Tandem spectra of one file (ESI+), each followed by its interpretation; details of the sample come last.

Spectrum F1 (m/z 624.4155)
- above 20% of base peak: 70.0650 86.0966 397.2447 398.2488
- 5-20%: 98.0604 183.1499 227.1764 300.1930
By mass alone: 86.0966 C5H12N+, 70.0650 C4H8N+. Formula: undetermined. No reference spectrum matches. Elutes at 8.8 min.

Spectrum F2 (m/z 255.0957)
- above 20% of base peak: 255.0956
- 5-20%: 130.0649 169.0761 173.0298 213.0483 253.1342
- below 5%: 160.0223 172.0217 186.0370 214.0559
Mass differences fit C3H6 to 213.0483. By mass alone: 130.0649 C9H8N+. Formula: undetermined. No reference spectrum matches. Elutes at 8.9 min.

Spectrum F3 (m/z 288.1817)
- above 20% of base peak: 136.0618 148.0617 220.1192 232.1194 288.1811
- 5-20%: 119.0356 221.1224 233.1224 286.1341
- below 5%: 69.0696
Best ion formula, uncertain: C15H22N5O+. (p = 0.50). Elutes at 9.7 min.
Peak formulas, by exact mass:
  288.1811 = C15H22N5O+ precursor
  232.1194 = C11H14N5O+ (C4H8 lost)
  220.1192 = C10H14N5O+ (C5H8 lost)
  148.0617 = C6H6N5+
  136.0618 = C5H6N5+
  119.0356 = C5H3N4+
  69.0696 = C5H9+

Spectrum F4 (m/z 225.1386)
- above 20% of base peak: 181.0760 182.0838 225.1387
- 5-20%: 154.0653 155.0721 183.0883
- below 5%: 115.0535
[M+H]+ of C15H16N2; a weak lead is 1-butyl-9H-pyrido[3,4-b]indole, CCCCc1nccc2c1[nH]c1ccccc12 or something close to it. (p = 0.51). Elutes at 9.7 min.
Peak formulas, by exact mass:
  225.1387 = C15H17N2+ precursor
  182.0838 = C12H10N2+•
  181.0760 = C12H9N2+ (C3H8 lost)
  155.0721 = C11H9N+•
  154.0653 = C11H8N+ (C4H9N lost)
  115.0535 = C9H7+
Candidates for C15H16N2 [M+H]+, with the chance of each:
  1-(2-methylpropyl)-9H-pyrido[3,4-b]indole, CC(C)Cc1nccc2c1[nH]c1ccccc12 0.30
  1-butyl-9H-pyrido[3,4-b]indole, CCCCc1nccc2c1[nH]c1ccccc12 0.16
  Marinoquinoline B, CC(C)Cc1nc2ccccc2c2cc[nH]c12 0.04
  not listed 0.50

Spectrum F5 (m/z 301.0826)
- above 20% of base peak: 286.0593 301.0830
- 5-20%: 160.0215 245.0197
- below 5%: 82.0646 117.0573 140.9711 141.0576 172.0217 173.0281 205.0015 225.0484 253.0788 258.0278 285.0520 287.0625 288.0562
C16H17N2S2+; most likely C16H16N2S2 as [M+H]+. No structure assigned. (p = 0.83). Elutes at 10.0 min.
Peak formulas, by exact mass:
  301.0830 = C16H17N2S2+ precursor
  286.0593 = C15H14N2S2+•
  285.0520 = C15H13N2S2+ (CH4 lost)
  253.0788 = C15H13N2S+ (CH4S lost)
  245.0197 = C12H9N2S2+ (C4H8 lost)
  225.0484 = C13H9N2S+ (C3H8S lost)
  172.0217 = C10H6NS+
  160.0215 = C9H6NS+
  140.9711 = C5H3NS2+•
  117.0573 = C8H7N+•
  82.0646 = C5H8N+

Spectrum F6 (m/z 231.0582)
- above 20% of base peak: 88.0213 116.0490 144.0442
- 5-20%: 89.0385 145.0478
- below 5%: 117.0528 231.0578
Tentatively 3-(4,5-dihydro-1,3-thiazole-2-carbonyl)-1H-indole, O=C(C1=NCCS1)c1c[nH]c2ccccc12 (C12H10N2OS, [M+H]+). Likely class: Indoles and derivatives. (p = 0.56). Elutes at 11.5 min.
Peak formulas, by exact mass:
  231.0578 = C12H11N2OS+ precursor
  144.0442 = C9H6NO+ (C3H5NS lost)
  116.0490 = C8H6N+
  89.0385 = C7H5+
  88.0213 = C3H6NS+
Candidates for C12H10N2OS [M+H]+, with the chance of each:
  3-(4,5-dihydro-1,3-thiazole-2-carbonyl)-1H-indole, O=C(C1=NCCS1)c1c[nH]c2ccccc12 0.56
  not listed 0.44

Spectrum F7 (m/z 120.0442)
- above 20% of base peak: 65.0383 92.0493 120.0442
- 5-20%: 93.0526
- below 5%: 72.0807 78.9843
Likely 2-Aminobenzoic acid, Nc1ccccc1C(=O)O or a close isomer (C7H7NO2, [M+H-H2O]+). (p = 0.75). Elutes at 14.4 min.
Peak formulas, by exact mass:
  120.0442 = C7H6NO+ precursor
  92.0493 = C6H6N+ (CO lost)
  65.0383 = C5H5+ (C2HNO lost)
Candidates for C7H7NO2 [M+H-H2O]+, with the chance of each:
  2-Aminobenzoic acid, Nc1ccccc1C(=O)O 0.24
  not listed 0.76

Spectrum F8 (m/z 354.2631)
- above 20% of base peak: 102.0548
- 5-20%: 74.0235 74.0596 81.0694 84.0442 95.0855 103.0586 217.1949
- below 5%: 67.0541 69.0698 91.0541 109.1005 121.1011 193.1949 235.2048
A weak lead: FA 16:1;O amide of homoserine lactone, C20H35NO4, [M+H]+. (p = 0.62). Elutes at 15.9 min.
Peak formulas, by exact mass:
  217.1949 = C16H25+
  102.0548 = C4H8NO2+
  95.0855 = C7H11+
  84.0442 = C4H6NO+
  81.0694 = C6H9+
  74.0596 = C3H8NO+
  74.0235 = C2H4NO2+
  67.0541 = C5H7+

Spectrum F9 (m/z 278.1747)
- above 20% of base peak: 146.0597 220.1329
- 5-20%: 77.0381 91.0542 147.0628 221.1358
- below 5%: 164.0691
C16H24NO3+; most likely C16H23NO3 as [M+H]+. No structure assigned. (p = 0.88). Elutes at 16.0 min.
Peak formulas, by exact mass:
  220.1329 = C13H18NO2+ (C3H6O lost)
  146.0597 = C9H8NO+
  91.0542 = C7H7+
  77.0381 = C6H5+
Candidates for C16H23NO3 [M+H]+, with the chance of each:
  CCCC(CCO)COc1cccc(C(O)CC#N)c1 0.13
  3-hydroxy-3-(1-hydroxyheptyl)-2-methylisoindol-1-one, CCCCCCC(O)C1(O)c2ccccc2C(=O)N1C 0.03
  not listed 0.84

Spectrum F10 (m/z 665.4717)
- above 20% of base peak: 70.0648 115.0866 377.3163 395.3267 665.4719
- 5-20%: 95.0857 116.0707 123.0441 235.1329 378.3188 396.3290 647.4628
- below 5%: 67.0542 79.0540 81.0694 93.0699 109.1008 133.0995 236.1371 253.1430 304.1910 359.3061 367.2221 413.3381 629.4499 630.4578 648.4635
Mass differences fit H2O to 647.4628. By mass alone: 116.0707 C5H10NO2+, 115.0866 C5H11N2O+, 95.0857 C7H11+, 93.0699 C7H9+, 81.0694 C6H9+, 70.0648 C4H8N+, 67.0542 C5H7+. Formula candidates: C37H65N2O8+, score 0.42. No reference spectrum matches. Elutes at 16.1 min.

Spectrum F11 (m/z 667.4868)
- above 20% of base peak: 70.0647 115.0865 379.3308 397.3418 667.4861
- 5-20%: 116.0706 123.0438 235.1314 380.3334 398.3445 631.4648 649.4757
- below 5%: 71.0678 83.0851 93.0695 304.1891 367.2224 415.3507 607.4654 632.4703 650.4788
Mass differences fit H2O to 649.4757. By mass alone: 116.0706 C5H10NO2+, 115.0865 C5H11N2O+, 70.0647 C4H8N+. Formula candidates: C44H63N2O3+, score 0.19. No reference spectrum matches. Elutes at 17.1 min.

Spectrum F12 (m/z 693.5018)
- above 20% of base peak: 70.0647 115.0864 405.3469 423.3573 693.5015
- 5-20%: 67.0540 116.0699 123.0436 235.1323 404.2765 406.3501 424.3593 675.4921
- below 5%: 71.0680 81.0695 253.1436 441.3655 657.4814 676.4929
Best ion formula, uncertain: C35H65N8O6+. (p = 0.53). Elutes at 17.2 min.
Peak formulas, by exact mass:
  693.5015 = C35H65N8O6+ precursor
  675.4921 = C35H63N8O5+ (H2O lost)
  657.4814 = C35H61N8O4+ (2 H2O lost)
  235.1323 = C14H19O3+
  123.0436 = C7H7O2+
  116.0699 = C5H10NO2+
  115.0864 = C5H11N2O+
  81.0695 = C6H9+
  70.0647 = C4H8N+
  67.0540 = C5H7+

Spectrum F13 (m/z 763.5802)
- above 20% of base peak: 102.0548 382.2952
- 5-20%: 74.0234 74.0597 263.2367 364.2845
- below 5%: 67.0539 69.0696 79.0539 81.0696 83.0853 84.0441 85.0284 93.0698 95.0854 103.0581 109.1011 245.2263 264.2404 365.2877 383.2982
A weak lead: FA 18:1;O amide of homoserine lactone, C22H39NO4, [2M+H]+. Another ion of the same compound would help confirm this. (p = 0.59). Elutes at 17.2 min.
Peak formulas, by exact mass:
  382.2952 = C22H40NO4+
  364.2845 = C22H38NO3+
  263.2367 = C18H31O+
  102.0548 = C4H8NO2+
  95.0854 = C7H11+
  84.0441 = C4H6NO+
  74.0597 = C3H8NO+
  74.0234 = C2H4NO2+

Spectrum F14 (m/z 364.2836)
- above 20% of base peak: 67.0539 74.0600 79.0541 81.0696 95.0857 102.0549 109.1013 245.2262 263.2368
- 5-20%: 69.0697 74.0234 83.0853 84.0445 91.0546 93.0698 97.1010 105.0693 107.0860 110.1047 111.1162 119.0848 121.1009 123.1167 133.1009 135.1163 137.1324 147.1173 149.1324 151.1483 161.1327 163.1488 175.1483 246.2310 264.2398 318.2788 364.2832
A weak lead: FA 18:2 amide of homoserine lactone, C22H37NO3, [M+H]+. (p = 0.58). Elutes at 17.3 min.
Peak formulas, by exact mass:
  364.2832 = C22H38NO3+ precursor
  318.2788 = C21H36NO+ (CH2O2 lost)
  263.2368 = C18H31O+
  245.2262 = C18H29+
  175.1483 = C13H19+
  163.1488 = C12H19+
  161.1327 = C12H17+
  151.1483 = C11H19+
  149.1324 = C11H17+
  147.1173 = C11H15+
  137.1324 = C10H17+
  135.1163 = C10H15+
  133.1009 = C10H13+
  123.1167 = C9H15+
  121.1009 = C9H13+
  119.0848 = C9H11+
  111.1162 = C8H15+
  109.1013 = C8H13+
  107.0860 = C8H11+
  105.0693 = C8H9+
  102.0549 = C4H8NO2+
  97.1010 = C7H13+
  95.0857 = C7H11+
  93.0698 = C7H9+
  91.0546 = C7H7+
  84.0445 = C4H6NO+
  83.0853 = C6H11+
  81.0696 = C6H9+
  79.0541 = C6H7+
  74.0600 = C3H8NO+
  74.0234 = C2H4NO2+
  69.0697 = C5H9+
  67.0539 = C5H7+

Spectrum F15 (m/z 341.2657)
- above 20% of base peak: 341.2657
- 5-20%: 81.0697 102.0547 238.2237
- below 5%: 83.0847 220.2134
By mass alone: 102.0547 C4H8NO2+, 83.0847 C6H11+, 81.0697 C6H9+. Formula: undetermined. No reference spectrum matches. Elutes at 17.5 min.

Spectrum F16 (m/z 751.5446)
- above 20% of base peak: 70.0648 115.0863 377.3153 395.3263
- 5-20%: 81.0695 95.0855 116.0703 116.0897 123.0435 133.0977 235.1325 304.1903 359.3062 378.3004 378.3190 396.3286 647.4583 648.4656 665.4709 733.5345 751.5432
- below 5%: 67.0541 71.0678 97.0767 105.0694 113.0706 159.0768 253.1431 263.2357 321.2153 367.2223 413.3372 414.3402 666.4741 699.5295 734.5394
By mass alone: 116.0703 C5H10NO2+, 115.0863 C5H11N2O+, 95.0855 C7H11+, 81.0695 C6H9+, 70.0648 C4H8N+. Formula candidates: C42H75N2O9+, score 0.20. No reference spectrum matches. Elutes at 17.8 min.

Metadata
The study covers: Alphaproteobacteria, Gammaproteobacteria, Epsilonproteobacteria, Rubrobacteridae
MS platform: maXis
Study design: Sixty difficult-to-grow marine and terrestrial bacterial strains from four phyla were cultivated and their intracellular metabolomes profiled by LC-MS/MS. The aim was to compare metabolic potential across strains and phyla and pre-select promising producers of novel natural products. The design has one extract per strain and no treatment groups.
Extract: acetone extract of biomass
Material: bacterial cells
Method: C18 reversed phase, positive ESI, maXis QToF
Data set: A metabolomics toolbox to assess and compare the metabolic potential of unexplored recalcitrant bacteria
Tags: recalcitrant bacteria, marine bacteria, soil bacteria, novel bacteria species
Repository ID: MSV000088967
